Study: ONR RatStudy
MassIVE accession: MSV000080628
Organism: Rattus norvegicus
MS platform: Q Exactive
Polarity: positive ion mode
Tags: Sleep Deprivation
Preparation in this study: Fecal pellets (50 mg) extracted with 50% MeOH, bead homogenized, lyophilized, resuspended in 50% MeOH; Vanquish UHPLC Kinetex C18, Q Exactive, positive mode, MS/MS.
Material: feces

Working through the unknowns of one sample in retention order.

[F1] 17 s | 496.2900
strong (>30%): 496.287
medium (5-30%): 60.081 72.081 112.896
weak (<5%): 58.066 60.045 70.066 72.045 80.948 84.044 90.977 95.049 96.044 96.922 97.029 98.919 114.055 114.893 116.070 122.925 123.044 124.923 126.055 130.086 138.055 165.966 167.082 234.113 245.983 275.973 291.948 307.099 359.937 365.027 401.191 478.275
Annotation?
Low-mass fragments fit 72.081 C4H10N+, 60.081 C3H10N+, 58.066 C3H8N+.

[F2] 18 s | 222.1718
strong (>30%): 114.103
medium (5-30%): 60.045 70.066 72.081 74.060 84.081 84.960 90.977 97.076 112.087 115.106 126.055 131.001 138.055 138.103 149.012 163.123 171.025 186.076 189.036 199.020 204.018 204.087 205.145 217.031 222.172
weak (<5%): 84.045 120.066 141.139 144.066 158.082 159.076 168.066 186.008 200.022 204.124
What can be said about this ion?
Ion formula probably C11H20N5+. The call may need more than this one scan. Confidence 0.82.
Assigned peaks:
222.172 precursor
205.145 C11H17N4+
163.123 C10H15N2+
138.103 C7H12N3+
114.103 C5H12N3+
112.087 C5H10N3+
97.076 C5H9N2+
84.081 C5H10N+
72.081 C4H10N+
70.066 C4H8N+

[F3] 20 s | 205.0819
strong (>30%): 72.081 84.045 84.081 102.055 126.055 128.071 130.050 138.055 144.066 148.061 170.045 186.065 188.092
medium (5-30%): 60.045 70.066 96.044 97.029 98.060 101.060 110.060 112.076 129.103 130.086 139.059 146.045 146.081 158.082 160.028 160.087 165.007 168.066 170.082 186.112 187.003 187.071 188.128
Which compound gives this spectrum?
Ion formula probably C7H13N2O5+. Confidence 0.87.
Assigned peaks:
170.045 C7H8NO4+
148.061 C5H10NO4+
146.081 C6H12NO3+
146.045 C5H8NO4+
144.066 C6H10NO3+
130.086 C6H12NO2+
130.050 C5H8NO3+
128.071 C6H10NO2+
126.055 C6H8NO2+
112.076 C6H10NO+
110.060 C6H8NO+
102.055 C4H8NO2+
101.060 C5H9O2+
98.060 C5H8NO+
97.029 C5H5O2+
96.044 C5H6NO+
84.081 C5H10N+
84.045 C4H6NO+
72.081 C4H10N+
70.066 C4H8N+
60.045 C2H6NO+
Chance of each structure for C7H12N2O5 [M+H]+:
glycyl-glutamate, NCC(=O)NC(CCC(=O)O)C(=O)O (39%)
NC(CCC(=O)O)C(=O)NCC(=O)O (6%)
not listed (55%)
